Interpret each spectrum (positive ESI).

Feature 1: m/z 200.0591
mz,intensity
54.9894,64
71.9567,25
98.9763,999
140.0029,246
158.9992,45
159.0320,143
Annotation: Reads as calcium adduct ion (CaC7H14NO3+). RT 18.2 min.

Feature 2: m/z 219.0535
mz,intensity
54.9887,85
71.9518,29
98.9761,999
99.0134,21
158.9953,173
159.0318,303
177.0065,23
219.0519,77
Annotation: Likely metal adduct ion. RT 18.2 min.

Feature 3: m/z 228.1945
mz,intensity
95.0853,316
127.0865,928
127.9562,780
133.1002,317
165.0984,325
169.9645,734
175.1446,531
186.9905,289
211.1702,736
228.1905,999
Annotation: Low-mass fragments fit 95.0853 C7H11+. No confident formula. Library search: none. RT 18.2 min.

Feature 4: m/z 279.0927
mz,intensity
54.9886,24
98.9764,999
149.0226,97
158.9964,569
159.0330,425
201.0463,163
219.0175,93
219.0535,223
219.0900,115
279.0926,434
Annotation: Ion formula C18H16OP+; adduct and structure open. Much of the strong signal is not assigned to this ion. RT 18.2 min.

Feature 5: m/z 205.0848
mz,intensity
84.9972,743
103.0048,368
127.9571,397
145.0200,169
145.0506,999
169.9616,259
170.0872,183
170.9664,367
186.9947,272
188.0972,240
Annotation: Ion formula probably C12H13O3+. The call may need more than this one scan. Much of the strong signal is not assigned to this ion. RT 18.3 min.

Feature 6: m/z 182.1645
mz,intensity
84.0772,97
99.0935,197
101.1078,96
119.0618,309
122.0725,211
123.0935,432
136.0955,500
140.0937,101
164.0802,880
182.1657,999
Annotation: Ion formula probably C10H20N3+. A better scan would help confirm this. Much of the strong signal is not assigned to this ion. RT 18.3 min.

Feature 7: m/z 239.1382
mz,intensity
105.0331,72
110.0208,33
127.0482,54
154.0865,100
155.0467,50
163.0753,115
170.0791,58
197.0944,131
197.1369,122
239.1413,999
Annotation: No confident formula. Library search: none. RT 18.3 min.

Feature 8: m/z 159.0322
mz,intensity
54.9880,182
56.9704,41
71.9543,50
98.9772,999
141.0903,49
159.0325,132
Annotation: Likely inorganic or metal-containing ion. RT 18.4 min.

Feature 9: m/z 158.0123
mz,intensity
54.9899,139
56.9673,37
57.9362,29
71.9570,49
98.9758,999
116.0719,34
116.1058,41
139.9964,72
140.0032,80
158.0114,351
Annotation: Likely inorganic or metal-containing ion. RT 18.4 min.

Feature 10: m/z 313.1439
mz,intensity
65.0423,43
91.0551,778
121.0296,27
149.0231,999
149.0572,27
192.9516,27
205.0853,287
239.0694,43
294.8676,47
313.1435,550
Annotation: [M+H]+ of C19H20O4; probably Benzyl butyl phthalate, CCCCOC(=O)c1ccccc1C(=O)OCc1ccccc1 or a near isomer. RT 18.5 min.
Chance of each structure for C19H20O4 [M+H]+: 0.45 Benzyl butyl phthalate, CCCCOC(=O)c1ccccc1C(=O)OCc1ccccc1 | 0.55 other
Peak formulas, by exact mass: m/z 313.1435 precursor | m/z 205.0853 C12H13O3+ | m/z 149.0231 C8H5O3+ | m/z 91.0551 C7H7+

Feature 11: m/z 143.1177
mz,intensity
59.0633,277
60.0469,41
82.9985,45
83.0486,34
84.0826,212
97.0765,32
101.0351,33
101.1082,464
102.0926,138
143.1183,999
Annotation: Ion formula probably C7H15N2O+. This ion alone may not settle the call. RT 18.5 min.

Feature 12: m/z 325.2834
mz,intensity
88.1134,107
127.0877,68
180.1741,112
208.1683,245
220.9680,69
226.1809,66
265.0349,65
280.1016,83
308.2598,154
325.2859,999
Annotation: Ion formula probably C19H37N2O2+. A better scan would help confirm this. RT 18.6 min.

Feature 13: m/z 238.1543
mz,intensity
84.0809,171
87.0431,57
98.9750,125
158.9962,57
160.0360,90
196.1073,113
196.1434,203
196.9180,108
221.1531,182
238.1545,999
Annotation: Losses from the precursor: C2H2O to 196.1434, C3H6 to 196.1073. Low-mass fragments fit 84.0809 C5H10N+. Often a marker: 84.0809 (lysine or pipecolate immonium); isomers are possible. No confident formula. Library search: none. RT 18.7 min.

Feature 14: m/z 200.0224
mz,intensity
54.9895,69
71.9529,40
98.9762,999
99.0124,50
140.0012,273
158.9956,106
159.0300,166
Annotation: Reads as calcium adduct ion (CaC6H10NO4+). RT 18.7 min.

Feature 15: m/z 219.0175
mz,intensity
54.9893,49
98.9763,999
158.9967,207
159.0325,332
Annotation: Likely metal adduct ion. RT 18.7 min.

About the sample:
Study design: Mice fed a 5% ethanol diet for 10 days were injected with adenovirus expressing shRNA against Bmal1 or a control shRNA (Lacz) to test how Bmal1 knockdown affects liver metabolism. Liver tissue from each group was pooled. Pooled plasma, lipid standards and pooled experiment samples served as QC and standards.
Run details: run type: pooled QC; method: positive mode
Dataset: Metabolomics Workbench ST000674 - GNPS - Bmal1-ethanol based diet and liver injury
